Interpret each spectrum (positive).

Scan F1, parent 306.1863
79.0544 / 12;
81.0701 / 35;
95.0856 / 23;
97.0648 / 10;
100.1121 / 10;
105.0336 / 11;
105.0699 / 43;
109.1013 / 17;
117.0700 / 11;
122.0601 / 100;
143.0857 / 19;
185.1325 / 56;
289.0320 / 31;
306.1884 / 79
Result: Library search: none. Ranked ion formulas (unconfirmed): C21H24NO+ (90% of fragment height). Low-mass fragments fit 143.0857 C11H11+, 117.0700 C9H9+, 109.1013 C8H13+, 105.0699 C8H9+, 100.1121 C6H14N+, 95.0856 C7H11+, 81.0701 C6H9+, 79.0544 C6H7+. Retention time: 311 s.

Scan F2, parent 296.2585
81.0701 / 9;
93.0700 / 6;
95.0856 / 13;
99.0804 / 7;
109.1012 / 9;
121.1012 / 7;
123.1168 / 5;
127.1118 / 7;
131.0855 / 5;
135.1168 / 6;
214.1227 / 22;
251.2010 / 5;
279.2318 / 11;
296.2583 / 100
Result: The ion is C18H34NO2+. Retention time: 309 s.
Annotated peaks: 81.0701 C6H9+ | 93.0700 C7H9+ | 95.0856 C7H11+ | 99.0804 C6H11O+ (C12H23NO lost) | 109.1012 C8H13+ (C10H21NO2 lost) | 121.1012 C9H13+ (C9H21NO2 lost) | 123.1168 C9H15+ (C9H19NO2 lost) | 127.1118 C8H15O+ (C10H19NO lost) | 131.0855 C10H11+ (C8H23NO2 lost) | 135.1168 C10H15+ (C8H19NO2 lost) | 251.2010 C16H27O2+ (C2H7N lost) | 279.2318 C18H31O2+ (NH3 lost) | 296.2583 C18H34NO2+ precursor

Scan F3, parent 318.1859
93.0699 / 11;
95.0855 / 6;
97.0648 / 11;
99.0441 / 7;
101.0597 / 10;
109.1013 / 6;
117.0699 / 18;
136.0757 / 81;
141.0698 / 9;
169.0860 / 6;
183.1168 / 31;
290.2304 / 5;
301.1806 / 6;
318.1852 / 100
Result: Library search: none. Ranked ion formulas (unconfirmed): C22H24NO+ (65% of fragment height). Low-mass fragments fit 141.0698 C11H9+, 117.0699 C9H9+, 109.1013 C8H13+, 95.0855 C7H11+, 93.0699 C7H9+. Retention time: 308 s.

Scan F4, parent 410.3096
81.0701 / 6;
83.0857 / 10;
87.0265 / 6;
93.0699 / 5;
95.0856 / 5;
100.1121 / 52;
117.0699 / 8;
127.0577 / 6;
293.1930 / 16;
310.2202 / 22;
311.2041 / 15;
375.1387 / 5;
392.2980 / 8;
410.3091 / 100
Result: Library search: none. Ranked ion formulas (unconfirmed): C24H44NO2S+ (92% of fragment height). Top candidate: [M+H]+ of C24H43NO2S. Under C24H44NO2S+: peaks explained: 392.2980 C24H42NOS+, 311.2041 C18H31O2S+, 310.2202 C18H32NOS+, 293.1930 C18H29OS+, 127.0577 C7H11S+, 117.0699 C9H9+, 100.1121 C6H14N+, 95.0856 C7H11+, 93.0699 C7H9+, 87.0265 C4H7S+, 83.0857 C6H11+, 81.0701 C6H9+. Neutral losses: H2O to 392.2980. Retention time: 312 s.

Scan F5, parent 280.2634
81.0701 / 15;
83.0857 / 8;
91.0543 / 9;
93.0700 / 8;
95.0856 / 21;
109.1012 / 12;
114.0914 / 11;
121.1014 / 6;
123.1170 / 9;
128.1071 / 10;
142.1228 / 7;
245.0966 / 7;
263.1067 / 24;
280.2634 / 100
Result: Tentative composition C18H34NO+. Retention time: 310 s.
Annotated peaks: 81.0701 C6H9+ (C12H25NO lost) | 83.0857 C6H11+ (C12H23NO lost) | 91.0543 C7H7+ (C11H27NO lost) | 93.0700 C7H9+ (C11H25NO lost) | 95.0856 C7H11+ (C11H23NO lost) | 109.1012 C8H13+ (C10H21NO lost) | 114.0914 C6H12NO+ (C12H22 lost) | 121.1014 C9H13+ (C9H21NO lost) | 123.1170 C9H15+ (C9H19NO lost) | 128.1071 C7H14NO+ (C11H20 lost) | 142.1228 C8H16NO+ (C10H18 lost) | 280.2634 C18H34NO+ precursor

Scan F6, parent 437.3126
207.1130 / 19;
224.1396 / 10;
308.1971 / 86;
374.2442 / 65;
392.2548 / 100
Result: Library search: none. Ranked ion formulas (unconfirmed): C23H41N4O4+ (100% of fragment height). Top candidate: [M+H]+ of C23H40N4O4. Under C23H41N4O4+: assigned ions: 392.2548 C21H34N3O4+, 374.2442 C21H32N3O3+, 308.1971 C16H26N3O3+, 224.1396 C11H18N3O2+, 207.1130 C11H15N2O2+. Neutral losses: C2H7N to 392.2548. Retention time: 303 s.

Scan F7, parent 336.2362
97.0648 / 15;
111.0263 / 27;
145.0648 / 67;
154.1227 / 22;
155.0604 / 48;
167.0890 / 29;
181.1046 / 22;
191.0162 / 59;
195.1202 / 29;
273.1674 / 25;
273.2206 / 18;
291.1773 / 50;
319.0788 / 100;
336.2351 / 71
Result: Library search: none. No formula scored well. Neutral losses: C2H7N to 291.1773. Retention time: 315 s.

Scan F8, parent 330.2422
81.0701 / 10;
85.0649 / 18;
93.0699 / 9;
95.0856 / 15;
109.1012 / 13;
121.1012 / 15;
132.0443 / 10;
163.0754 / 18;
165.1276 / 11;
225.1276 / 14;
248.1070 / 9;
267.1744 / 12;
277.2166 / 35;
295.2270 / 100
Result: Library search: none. No formula scored well. Low-mass fragments fit 165.1276 C11H17O+, 121.1012 C9H13+, 109.1012 C8H13+, 95.0856 C7H11+, 93.0699 C7H9+, 85.0649 C5H9O+, 81.0701 C6H9+. Retention time: 305 s.

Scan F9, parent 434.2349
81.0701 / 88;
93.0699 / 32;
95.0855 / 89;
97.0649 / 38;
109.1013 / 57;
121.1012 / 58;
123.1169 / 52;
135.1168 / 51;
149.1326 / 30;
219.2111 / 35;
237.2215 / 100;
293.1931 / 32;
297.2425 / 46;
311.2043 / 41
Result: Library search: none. Ranked ion formulas (unconfirmed): C24H36NO4S+ (100% of fragment height). Top candidate: [M+H]+ of C24H35NO4S. Under C24H36NO4S+: peaks explained: 311.2043 C18H31O2S+, 297.2425 C18H33O3+, 293.1931 C18H29OS+, 237.2215 C16H29O+, 219.2111 C16H27+, 149.1326 C11H17+, 135.1168 C10H15+, 123.1169 C9H15+, 121.1012 C9H13+, 109.1013 C8H13+, 97.0649 C6H9O+, 95.0855 C7H11+, 93.0699 C7H9+, 81.0701 C6H9+. Retention time: 305 s.

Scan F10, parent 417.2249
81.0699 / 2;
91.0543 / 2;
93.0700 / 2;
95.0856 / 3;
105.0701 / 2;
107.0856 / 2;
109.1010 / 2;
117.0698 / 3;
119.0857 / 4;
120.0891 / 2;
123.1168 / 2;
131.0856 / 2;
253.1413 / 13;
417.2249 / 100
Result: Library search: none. No formula scored well. Low-mass fragments fit 131.0856 C10H11+, 123.1168 C9H15+, 119.0857 C9H11+, 117.0698 C9H9+, 109.1010 C8H13+, 107.0856 C8H11+, 105.0701 C8H9+, 95.0856 C7H11+, 93.0700 C7H9+, 91.0543 C7H7+, 81.0699 C6H9+. Often a marker: 91.0543 (benzyl or tropylium); isomers are possible. Retention time: 316 s.

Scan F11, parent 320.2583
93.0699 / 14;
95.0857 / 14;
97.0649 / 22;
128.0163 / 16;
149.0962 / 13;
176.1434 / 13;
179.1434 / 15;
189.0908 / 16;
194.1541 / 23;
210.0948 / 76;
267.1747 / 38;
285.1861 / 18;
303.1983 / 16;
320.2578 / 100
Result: The ion is C20H34NO2+. Another ion of the same compound would help confirm this. Retention time: 308 s.
Annotated peaks: 93.0699 C7H9+ | 95.0857 C7H11+ | 97.0649 C6H9O+ | 149.0962 C10H13O+ (C10H21NO lost) | 176.1434 C12H18N+ (C8H16O2 lost) | 179.1434 C12H19O+ (C8H15NO lost) | 194.1541 C12H20NO+ (C8H14O lost) | 320.2578 C20H34NO2+ precursor

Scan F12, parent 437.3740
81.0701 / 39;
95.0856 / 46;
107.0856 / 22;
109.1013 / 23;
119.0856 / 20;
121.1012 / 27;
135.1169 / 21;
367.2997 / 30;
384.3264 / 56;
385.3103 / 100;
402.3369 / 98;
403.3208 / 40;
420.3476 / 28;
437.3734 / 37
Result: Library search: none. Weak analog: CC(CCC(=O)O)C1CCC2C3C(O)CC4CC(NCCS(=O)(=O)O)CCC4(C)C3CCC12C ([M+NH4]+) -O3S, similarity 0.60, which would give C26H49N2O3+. Ranked ion formulas (unconfirmed): C26H49N2O3+ (80% of fragment height). Top candidate: [M+H]+ of C26H48N2O3. Under C26H49N2O3+: main product ions: 420.3476 C26H46NO3+, 402.3369 C26H44NO2+, 384.3264 C26H42NO+, 135.1169 C10H15+, 121.1012 C9H13+, 119.0856 C9H11+, 109.1013 C8H13+, 107.0856 C8H11+, 95.0856 C7H11+, 81.0701 C6H9+. Neutral losses: NH3 to 420.3476, H2O + NH3 to 402.3369. Retention time: 312 s.

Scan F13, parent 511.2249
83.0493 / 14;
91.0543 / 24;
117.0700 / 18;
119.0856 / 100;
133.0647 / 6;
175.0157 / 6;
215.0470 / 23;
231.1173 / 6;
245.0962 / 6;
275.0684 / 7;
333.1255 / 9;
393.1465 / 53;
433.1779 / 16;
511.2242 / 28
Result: Tentative composition C29H36O6P+. Retention time: 310 s.
Structure candidates for C29H35O6P [M+H]+, most likely first: 10% CC(C)(c1ccccc1)c1ccc(OP2(=O)OCC(CO)(CO)CO2)c(C(C)(C)c2ccccc2)c1 (in silico) | 90% something else
Annotated peaks: 83.0493 C5H7O+ | 91.0543 C7H7+ | 117.0700 C9H9+ | 119.0856 C9H11+ | 133.0647 C9H9O+ | 175.0157 C6H8O4P+ | 215.0470 C9H12O4P+ | 231.1173 C18H15+ | 245.0962 C18H13O+ | 275.0684 C11H16O6P+ | 333.1255 C18H22O4P+ (C11H14O2 lost) | 393.1465 C20H26O6P+ (C9H10 lost) | 433.1779 C23H30O6P+ (C6H6 lost) | 511.2242 C29H36O6P+ precursor

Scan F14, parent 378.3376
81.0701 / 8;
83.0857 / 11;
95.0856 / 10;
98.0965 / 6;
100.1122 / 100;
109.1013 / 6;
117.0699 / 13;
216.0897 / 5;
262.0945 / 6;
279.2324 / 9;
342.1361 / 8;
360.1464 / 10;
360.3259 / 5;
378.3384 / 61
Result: C24H44NO2+; most likely C24H43NO2 as [M+H]+. No structure assigned. Retention time: 313 s.
Annotated peaks: 81.0701 C6H9+ | 83.0857 C6H11+ | 95.0856 C7H11+ | 98.0965 C6H12N+ | 100.1122 C6H14N+ | 109.1013 C8H13+ | 117.0699 C9H9+ | 279.2324 C18H31O2+ (C6H13N lost) | 360.3259 C24H42NO+ (H2O lost) | 378.3384 C24H44NO2+ precursor

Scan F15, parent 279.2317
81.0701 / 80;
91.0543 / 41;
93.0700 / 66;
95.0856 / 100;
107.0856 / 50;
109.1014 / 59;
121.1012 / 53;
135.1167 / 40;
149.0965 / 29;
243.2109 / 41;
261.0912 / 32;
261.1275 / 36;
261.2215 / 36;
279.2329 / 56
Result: The ion is C18H31O2+. Likely class: Fatty Acyls. This scan alone may not settle the call. Retention time: 317 s.
Annotated peaks: 81.0701 C6H9+ (C12H22O2 lost) | 91.0543 C7H7+ (C11H24O2 lost) | 93.0700 C7H9+ (C11H22O2 lost) | 95.0856 C7H11+ (C11H20O2 lost) | 107.0856 C8H11+ (C10H20O2 lost) | 109.1014 C8H13+ (C10H18O2 lost) | 121.1012 C9H13+ (C9H18O2 lost) | 135.1167 C10H15+ (C8H16O2 lost) | 149.0965 C10H13O+ (C8H18O lost) | 243.2109 C18H27+ (2 H2O lost) | 261.2215 C18H29O+ (H2O lost) | 279.2329 C18H31O2+ precursor

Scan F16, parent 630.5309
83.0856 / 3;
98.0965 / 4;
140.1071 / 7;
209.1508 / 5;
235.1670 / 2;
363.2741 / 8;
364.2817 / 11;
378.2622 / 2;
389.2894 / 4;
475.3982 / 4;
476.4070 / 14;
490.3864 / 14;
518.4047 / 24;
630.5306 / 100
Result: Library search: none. Ranked ion formulas (unconfirmed): C36H72NO7+ (88% of fragment height). Under C36H72NO7+: fragments: 518.4047 C28H56NO7+, 475.3982 C27H55O6+, 389.2894 C21H41O6+, 363.2741 C19H39O6+, 83.0856 C6H11+. Retention time: 308 s.

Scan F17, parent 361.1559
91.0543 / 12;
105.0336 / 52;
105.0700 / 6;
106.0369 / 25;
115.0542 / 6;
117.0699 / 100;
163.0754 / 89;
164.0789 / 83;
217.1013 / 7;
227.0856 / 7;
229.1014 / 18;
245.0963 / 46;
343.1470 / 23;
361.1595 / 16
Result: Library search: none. Ranked ion formulas (unconfirmed): C19H22FN2O4+ (98% of fragment height). Top candidate: [M+H]+ of C19H21FN2O4. Under C19H22FN2O4+: peaks explained: 343.1470 C19H20FN2O3+, 163.0754 C10H11O2+, 117.0699 C9H9+, 115.0542 C9H7+, 105.0700 C8H9+, 105.0336 C7H5O+, 91.0543 C7H7+. Neutral losses: H2O to 343.1470. Retention time: 317 s.

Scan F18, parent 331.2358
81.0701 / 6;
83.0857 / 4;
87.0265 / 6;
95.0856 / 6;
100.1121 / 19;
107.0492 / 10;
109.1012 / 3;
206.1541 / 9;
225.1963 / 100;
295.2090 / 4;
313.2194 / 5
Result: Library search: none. No formula scored well. Low-mass fragments fit 100.1121 C6H14N+, 95.0856 C7H11+, 81.0701 C6H9+. Retention time: 313 s.

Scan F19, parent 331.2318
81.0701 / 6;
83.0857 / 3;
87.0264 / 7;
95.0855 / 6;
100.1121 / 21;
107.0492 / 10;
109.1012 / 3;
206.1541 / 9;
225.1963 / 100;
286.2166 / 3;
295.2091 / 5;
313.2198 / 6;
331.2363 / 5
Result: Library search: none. No formula scored well. Low-mass fragments fit 100.1121 C6H14N+, 95.0855 C7H11+, 81.0701 C6H9+. Retention time: 313 s.

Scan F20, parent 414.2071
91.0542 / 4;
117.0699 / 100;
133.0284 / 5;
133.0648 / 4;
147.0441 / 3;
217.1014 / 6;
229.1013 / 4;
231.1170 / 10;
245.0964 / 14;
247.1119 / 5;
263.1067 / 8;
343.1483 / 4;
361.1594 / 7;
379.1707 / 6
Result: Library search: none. Ranked ion formulas (unconfirmed): C27H28NO3+ (97% of fragment height). Top candidate: [M+H]+ of C27H27NO3. Under C27H28NO3+: peaks explained: 379.1707 C27H23O2+, 361.1594 C27H21O+, 343.1483 C27H19+, 263.1067 C18H15O2+, 247.1119 C18H15O+, 245.0964 C18H13O+, 231.1170 C18H15+, 229.1013 C18H13+, 217.1014 C17H13+, 133.0648 C9H9O+, 133.0284 C8H5O2+, 117.0699 C9H9+. Retention time: 311 s.

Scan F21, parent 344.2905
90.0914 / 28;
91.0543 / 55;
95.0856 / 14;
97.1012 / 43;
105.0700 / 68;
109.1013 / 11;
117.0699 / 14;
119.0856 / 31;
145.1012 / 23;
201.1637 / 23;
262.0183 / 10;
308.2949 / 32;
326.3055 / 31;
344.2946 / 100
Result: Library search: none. Ranked ion formulas (unconfirmed): C18H38N3O3+ (81% of fragment height). Low-mass fragments fit 119.0856 C9H11+, 117.0699 C9H9+, 109.1013 C8H13+, 105.0700 C8H9+, 97.1012 C7H13+, 95.0856 C7H11+, 91.0543 C7H7+, 90.0914 C4H12NO+. Often a marker: 91.0543 (benzyl or tropylium); isomers are possible. Retention time: 304 s.

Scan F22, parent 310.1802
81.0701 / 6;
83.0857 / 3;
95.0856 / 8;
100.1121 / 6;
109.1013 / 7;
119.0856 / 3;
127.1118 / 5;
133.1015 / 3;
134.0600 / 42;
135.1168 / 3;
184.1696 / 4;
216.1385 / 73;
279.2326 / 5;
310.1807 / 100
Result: Tentative composition C20H24NO2+. Retention time: 315 s.
Annotated peaks: 81.0701 C6H9+ | 83.0857 C6H11+ | 95.0856 C7H11+ | 100.1121 C6H14N+ | 109.1013 C8H13+ | 119.0856 C9H11+ (C11H13NO2 lost) | 127.1118 C8H15O+ (C12H9NO lost) | 133.1015 C10H13+ (C10H11NO2 lost) | 134.0600 C8H8NO+ (C12H16O lost) | 135.1168 C10H15+ (C10H9NO2 lost) | 216.1385 C14H18NO+ (C6H6O lost) | 310.1807 C20H24NO2+ precursor

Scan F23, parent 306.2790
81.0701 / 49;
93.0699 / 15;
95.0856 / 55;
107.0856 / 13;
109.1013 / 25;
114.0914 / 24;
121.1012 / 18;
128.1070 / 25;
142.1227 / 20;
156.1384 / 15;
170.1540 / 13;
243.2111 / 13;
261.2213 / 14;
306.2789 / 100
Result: Tentatively the lipid FA 18:3 amide of dimethylamine (C20H35NO, [M+H]+). Retention time: 317 s.
Annotated peaks: 81.0701 C6H9+ | 93.0699 C7H9+ | 95.0856 C7H11+ | 107.0856 C8H11+ (C12H25NO lost) | 109.1013 C8H13+ (C12H23NO lost) | 114.0914 C6H12NO+ (C14H24 lost) | 121.1012 C9H13+ (C11H23NO lost) | 128.1070 C7H14NO+ (C13H22 lost) | 142.1227 C8H16NO+ (C12H20 lost) | 156.1384 C9H18NO+ (C11H18 lost) | 170.1540 C10H20NO+ (C10H16 lost) | 243.2111 C18H27+ (C2H9NO lost) | 261.2213 C18H29O+ (C2H7N lost) | 306.2789 C20H36NO+ precursor

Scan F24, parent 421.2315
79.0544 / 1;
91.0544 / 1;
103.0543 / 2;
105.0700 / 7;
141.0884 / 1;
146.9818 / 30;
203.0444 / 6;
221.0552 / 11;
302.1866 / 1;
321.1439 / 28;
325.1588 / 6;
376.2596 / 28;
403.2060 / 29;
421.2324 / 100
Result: [M+Na]+ of C18H39O7P; a weak lead is Tri(butoxyethyl)phosphate, CCCCOCCOP(=O)(OCCOCCCC)OCCOCCCC or something close to it. Likely class: Organic phosphoric acids and derivatives. Retention time: 317 s.
Annotated peaks: 91.0544 C7H7+ | 103.0543 C8H7+ | 105.0700 C8H9+ | 141.0884 C6H14NaO2+ | 146.9818 C2H5NaO4P+ | 203.0444 C6H13NaO4P+ | 221.0552 C6H15NaO5P+ | 321.1439 C12H27NaO6P+ (C6H12O lost) | 421.2324 C18H39NaO7P+ precursor

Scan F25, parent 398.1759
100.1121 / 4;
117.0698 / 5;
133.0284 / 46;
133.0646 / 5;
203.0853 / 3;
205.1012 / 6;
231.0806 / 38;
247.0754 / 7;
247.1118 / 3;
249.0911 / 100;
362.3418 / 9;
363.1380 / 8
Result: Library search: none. Ranked ion formulas (unconfirmed): C26H24NO3+ (86% of fragment height); C18H28N3O5S+ (92% of fragment height). Low-mass fragments fit 117.0698 C9H9+. Retention time: 307 s.

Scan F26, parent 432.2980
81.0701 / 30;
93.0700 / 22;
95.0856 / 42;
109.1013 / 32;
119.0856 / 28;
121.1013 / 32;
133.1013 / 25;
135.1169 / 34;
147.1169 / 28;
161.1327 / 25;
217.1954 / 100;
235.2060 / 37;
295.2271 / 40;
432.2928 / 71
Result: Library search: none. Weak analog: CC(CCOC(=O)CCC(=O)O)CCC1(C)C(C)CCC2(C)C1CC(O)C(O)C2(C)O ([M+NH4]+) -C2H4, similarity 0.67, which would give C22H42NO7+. Ranked ion formulas (unconfirmed): C22H42NO7+ (100% of fragment height). Low-mass fragments fit 161.1327 C12H17+, 147.1169 C11H15+, 135.1169 C10H15+, 133.1013 C10H13+, 121.1013 C9H13+, 119.0856 C9H11+, 109.1013 C8H13+, 95.0856 C7H11+, 93.0700 C7H9+, 81.0701 C6H9+. Retention time: 311 s.

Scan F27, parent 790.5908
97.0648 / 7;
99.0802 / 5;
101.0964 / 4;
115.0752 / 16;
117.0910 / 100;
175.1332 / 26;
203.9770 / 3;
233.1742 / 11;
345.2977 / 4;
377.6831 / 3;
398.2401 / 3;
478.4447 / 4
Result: Likely CC(O)COC(C)COC(C)COC(C)COC(C)COC(C)COC(C)COC(C)COC(C)COC(C)COC(C)COC(C)COC(C)CO (C39H80O14, [M+NH4]+). Likely class: Organooxygen compounds. Retention time: 306 s.
Structure candidates for C39H80O14 [M+NH4]+, most likely first: 74% CC(O)COC(C)COC(C)COC(C)COC(C)COC(C)COC(C)COC(C)COC(C)COC(C)COC(C)COC(C)COC(C)CO | 26% something else
Annotated peaks: 97.0648 C6H9O+ | 99.0802 C6H11O+ | 115.0752 C6H11O2+ | 117.0910 C6H13O2+ | 175.1332 C9H19O3+ | 233.1742 C12H25O4+

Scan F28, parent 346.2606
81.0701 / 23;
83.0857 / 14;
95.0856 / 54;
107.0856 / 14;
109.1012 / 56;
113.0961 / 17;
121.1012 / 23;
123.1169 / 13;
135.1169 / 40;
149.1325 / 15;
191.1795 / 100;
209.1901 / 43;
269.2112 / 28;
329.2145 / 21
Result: Tentative composition C18H36NO5+. This scan alone may not settle the call. Retention time: 310 s.
Annotated peaks: 81.0701 C6H9+ | 83.0857 C6H11+ | 95.0856 C7H11+ | 107.0856 C8H11+ | 109.1012 C8H13+ | 113.0961 C7H13O+ | 121.1012 C9H13+ | 123.1169 C9H15+ | 135.1169 C10H15+ | 149.1325 C11H17+ (C7H19NO5 lost) | 209.1901 C14H25O+ (C4H11NO4 lost) | 269.2112 C16H29O3+ (C2H7NO2 lost)

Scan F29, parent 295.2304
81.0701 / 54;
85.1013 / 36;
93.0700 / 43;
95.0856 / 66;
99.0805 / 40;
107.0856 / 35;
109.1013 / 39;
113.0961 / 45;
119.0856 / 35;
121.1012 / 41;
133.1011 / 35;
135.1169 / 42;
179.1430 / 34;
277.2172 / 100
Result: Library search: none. No formula scored well. Low-mass fragments fit 95.0856 C7H11+, 93.0700 C7H9+, 85.1013 C6H13+, 81.0701 C6H9+. Retention time: 316 s.

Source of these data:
Species: Marinobacter
Mass spectrometer: Q Exactive
Preparation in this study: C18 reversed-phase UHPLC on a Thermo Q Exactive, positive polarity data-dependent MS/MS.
Study design: Small molecules were examined in the inhibitory zone of Marinobacter cultures. Cultures appear to be grown with and without 3 mM iron, with A and B series replicates, and compared by LC-MS/MS.
Treatment: iron 3 mM
Project: Bacterial inhibitory zone exp 20190118
